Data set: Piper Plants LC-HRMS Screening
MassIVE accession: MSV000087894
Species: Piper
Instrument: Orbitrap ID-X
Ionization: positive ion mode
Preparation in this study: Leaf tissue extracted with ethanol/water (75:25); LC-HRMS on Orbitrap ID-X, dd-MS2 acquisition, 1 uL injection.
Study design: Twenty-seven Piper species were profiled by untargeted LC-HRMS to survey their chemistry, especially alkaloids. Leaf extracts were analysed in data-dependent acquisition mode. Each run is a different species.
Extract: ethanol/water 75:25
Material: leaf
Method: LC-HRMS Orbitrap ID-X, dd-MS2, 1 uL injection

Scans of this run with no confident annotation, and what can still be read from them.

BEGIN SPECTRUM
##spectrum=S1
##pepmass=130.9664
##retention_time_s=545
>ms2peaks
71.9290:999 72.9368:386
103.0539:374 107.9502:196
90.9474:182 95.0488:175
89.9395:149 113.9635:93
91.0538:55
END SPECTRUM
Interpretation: Reads as inorganic or metal-containing ion.

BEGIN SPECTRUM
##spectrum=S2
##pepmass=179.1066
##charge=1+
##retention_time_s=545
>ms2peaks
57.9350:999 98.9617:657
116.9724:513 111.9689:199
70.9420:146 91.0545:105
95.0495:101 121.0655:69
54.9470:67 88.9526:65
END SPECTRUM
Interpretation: Ion formula C11H15O2+; adduct and structure open. Some main peaks are unassigned, so the spectrum may be mixed.

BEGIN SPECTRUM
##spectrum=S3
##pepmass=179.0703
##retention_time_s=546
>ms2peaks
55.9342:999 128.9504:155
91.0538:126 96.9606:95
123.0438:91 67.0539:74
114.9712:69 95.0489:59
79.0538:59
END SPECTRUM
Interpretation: Ion formula C10H11O3+; adduct and structure open. A better scan would help confirm this. Some main peaks are unassigned, so the spectrum may be mixed.

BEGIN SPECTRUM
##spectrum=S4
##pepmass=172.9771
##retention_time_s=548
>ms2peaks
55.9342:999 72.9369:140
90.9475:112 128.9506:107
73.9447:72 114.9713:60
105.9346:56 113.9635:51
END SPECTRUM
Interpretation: Reads as inorganic or metal-containing ion.

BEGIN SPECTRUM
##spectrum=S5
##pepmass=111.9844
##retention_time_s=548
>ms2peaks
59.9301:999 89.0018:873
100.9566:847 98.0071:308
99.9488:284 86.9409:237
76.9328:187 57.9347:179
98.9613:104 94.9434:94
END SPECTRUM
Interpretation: Reads as inorganic or metal-containing ion.

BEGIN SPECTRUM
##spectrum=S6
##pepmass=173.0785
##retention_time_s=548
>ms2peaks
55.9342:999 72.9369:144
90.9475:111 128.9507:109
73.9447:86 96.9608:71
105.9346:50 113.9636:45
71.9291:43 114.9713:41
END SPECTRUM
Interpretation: Reads as inorganic or metal-containing ion.

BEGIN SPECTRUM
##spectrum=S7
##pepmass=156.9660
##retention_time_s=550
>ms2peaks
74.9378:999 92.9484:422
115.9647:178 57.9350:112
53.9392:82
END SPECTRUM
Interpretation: Reads as inorganic or metal-containing ion.

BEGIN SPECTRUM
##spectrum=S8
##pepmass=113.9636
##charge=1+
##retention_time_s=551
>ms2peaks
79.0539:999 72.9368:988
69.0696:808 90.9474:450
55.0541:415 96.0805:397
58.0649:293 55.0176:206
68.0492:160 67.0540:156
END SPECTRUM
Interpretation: No annotation.
